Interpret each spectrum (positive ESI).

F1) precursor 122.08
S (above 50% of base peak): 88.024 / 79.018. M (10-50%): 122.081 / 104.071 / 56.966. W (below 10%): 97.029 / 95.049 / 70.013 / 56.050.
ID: Small ions: 104.071 C4H10NO2+. RT 504 s.

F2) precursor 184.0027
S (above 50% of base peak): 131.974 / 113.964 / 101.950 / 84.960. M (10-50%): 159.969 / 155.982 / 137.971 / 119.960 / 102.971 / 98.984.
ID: Reads as inorganic or metal-containing ion. RT 504 s.

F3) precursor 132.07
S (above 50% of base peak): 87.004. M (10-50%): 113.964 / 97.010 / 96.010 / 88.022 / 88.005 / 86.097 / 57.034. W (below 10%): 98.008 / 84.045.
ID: Not annotated. RT 505 s.

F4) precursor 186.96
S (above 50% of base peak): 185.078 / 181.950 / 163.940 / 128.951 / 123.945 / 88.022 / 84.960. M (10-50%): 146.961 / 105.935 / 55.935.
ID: Reads as inorganic or metal-containing ion. RT 506 s.

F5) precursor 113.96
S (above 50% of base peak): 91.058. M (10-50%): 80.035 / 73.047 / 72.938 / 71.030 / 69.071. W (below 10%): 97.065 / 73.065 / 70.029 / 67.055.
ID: Unknown. RT 506 s.

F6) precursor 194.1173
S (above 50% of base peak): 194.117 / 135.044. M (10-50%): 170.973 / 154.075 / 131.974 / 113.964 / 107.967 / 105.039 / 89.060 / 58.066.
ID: Small ions: 89.060 C4H9O2+, 58.066 C3H8N+. RT 507 s.

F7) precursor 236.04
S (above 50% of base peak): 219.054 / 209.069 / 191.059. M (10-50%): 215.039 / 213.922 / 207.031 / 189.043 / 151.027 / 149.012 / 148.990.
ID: Unassigned. RT 507 s.

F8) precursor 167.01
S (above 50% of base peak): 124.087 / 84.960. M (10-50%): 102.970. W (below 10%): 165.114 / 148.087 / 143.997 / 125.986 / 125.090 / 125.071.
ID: Likely calcium adduct ion: CaC5H7N2O2+. RT 508 s.

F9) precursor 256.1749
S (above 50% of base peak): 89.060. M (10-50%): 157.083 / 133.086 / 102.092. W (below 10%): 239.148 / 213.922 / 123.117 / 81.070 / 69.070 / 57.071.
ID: Small ions: 123.117 C9H15+, 102.092 C5H12NO+, 81.070 C6H9+, 69.070 C5H9+, 57.071 C4H9+. RT 508 s.

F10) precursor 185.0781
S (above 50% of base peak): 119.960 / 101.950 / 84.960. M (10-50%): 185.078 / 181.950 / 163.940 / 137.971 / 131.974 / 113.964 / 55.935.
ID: Not annotated. RT 509 s.

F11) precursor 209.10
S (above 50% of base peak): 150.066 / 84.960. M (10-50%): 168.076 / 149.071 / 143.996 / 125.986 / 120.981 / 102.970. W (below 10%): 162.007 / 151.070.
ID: No confident match or formula. RT 511 s.

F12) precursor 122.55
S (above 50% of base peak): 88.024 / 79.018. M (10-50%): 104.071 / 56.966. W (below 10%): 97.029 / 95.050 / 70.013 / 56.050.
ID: Unknown. RT 511 s.

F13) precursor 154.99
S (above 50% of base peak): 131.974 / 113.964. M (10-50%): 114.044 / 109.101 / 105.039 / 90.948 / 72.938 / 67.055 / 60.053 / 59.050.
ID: Likely iron adduct ion: FeC4H7N2O+. RT 511 s.

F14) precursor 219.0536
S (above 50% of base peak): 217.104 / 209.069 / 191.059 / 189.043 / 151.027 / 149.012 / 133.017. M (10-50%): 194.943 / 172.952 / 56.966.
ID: Likely calcium adduct ion: CaC8H14NO2Na+. RT 512 s.

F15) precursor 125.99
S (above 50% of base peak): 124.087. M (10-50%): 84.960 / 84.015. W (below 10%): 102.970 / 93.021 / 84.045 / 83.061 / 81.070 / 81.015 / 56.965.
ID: Not annotated. RT 512 s.

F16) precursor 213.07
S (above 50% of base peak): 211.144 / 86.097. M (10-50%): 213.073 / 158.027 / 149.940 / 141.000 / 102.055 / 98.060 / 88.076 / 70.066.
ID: Small ions: 102.055 C4H8NO2+, 98.060 C5H8NO+, 88.076 C4H10NO+, 86.097 C5H12N+, 70.066 C4H8N+. RT 513 s.

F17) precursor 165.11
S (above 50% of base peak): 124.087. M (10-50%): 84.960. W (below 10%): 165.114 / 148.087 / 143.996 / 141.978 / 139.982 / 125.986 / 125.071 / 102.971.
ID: No confident match or formula. RT 514 s.

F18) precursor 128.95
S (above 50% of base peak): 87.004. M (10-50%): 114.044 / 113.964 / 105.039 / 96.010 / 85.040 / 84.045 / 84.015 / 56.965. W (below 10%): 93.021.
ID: No confident match or formula. RT 514 s.

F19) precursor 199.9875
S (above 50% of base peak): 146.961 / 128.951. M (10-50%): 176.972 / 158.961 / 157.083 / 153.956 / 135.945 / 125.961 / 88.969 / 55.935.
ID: Reads as inorganic or metal-containing ion. RT 515 s.

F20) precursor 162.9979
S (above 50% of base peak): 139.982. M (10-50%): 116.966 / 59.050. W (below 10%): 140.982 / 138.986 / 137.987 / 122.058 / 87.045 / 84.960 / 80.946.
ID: Reads as inorganic or metal-containing ion. RT 515 s.

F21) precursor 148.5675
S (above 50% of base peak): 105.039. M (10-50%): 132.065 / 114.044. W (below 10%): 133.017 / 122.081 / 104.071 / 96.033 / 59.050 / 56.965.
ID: No annotation. RT 516 s.

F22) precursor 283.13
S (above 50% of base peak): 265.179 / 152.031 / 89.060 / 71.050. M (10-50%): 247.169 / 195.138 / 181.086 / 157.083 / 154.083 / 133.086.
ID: Small ions: 89.060 C4H9O2+, 71.050 C4H7O+. RT 516 s.

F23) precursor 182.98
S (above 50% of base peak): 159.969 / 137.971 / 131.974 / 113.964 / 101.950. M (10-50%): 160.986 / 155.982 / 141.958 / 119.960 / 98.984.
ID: Reads as inorganic or metal-containing ion. RT 517 s.

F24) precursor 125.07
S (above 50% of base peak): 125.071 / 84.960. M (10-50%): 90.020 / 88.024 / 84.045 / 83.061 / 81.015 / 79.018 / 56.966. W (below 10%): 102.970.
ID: Small ions: 84.045 C4H6NO+, 83.061 C4H7N2+, 79.018 C5H3O+. RT 517 s.

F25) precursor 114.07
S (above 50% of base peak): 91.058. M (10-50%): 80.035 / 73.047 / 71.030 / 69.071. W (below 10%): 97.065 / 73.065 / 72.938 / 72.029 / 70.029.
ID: Small ions: 69.071 C5H9+. RT 518 s.

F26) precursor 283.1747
S (above 50% of base peak): 89.060. M (10-50%): 133.086 / 71.050. W (below 10%): 265.179 / 163.075 / 97.101 / 83.086 / 71.086 / 69.071 / 57.071.
ID: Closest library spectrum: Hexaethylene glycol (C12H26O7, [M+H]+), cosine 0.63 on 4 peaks; too weak to name it. Small ions: 97.101 C7H13+, 89.060 C4H9O2+, 83.086 C6H11+, 71.086 C5H11+, 71.050 C4H7O+, 69.071 C5H9+. RT 522 s.

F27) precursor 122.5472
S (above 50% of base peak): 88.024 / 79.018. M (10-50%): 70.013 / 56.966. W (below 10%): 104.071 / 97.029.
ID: Unknown. RT 523 s.

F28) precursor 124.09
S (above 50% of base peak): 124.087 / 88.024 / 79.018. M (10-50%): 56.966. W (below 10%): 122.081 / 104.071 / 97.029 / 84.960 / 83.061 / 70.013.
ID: Unassigned. RT 523 s.

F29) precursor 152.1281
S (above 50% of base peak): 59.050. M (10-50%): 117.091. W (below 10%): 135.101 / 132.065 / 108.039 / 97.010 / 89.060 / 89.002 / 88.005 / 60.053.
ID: Unknown. RT 523 s.

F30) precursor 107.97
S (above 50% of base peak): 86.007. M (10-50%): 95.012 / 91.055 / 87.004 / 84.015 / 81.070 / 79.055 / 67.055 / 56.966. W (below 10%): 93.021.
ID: Not annotated. RT 524 s.

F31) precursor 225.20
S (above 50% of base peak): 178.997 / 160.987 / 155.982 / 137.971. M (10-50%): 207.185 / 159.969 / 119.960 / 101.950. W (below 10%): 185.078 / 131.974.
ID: Not annotated. RT 524 s.

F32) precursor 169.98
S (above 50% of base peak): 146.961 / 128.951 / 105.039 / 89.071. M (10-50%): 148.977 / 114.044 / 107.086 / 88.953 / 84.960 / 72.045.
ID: Unassigned. RT 525 s.

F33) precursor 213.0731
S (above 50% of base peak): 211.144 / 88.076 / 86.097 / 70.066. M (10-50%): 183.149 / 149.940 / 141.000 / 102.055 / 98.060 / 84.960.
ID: No confident match or formula. RT 525 s.

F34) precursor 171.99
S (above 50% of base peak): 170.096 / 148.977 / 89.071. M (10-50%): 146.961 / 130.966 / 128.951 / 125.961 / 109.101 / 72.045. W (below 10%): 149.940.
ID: Likely iron adduct ion: FeC2H9N2O2Na+. RT 526 s.

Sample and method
Source: Nostoc punctiforme
MS platform: Q Exactive
Preparation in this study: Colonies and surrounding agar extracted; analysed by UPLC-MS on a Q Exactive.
Sample metadata: strain: ATCC 29133 (PCC 73102); genotype: pks2 knockout; extract: colony and surrounding agar; medium: BG11 agar (with nitrogen)
Dataset: Nostoc punctiforme ATCC 29133
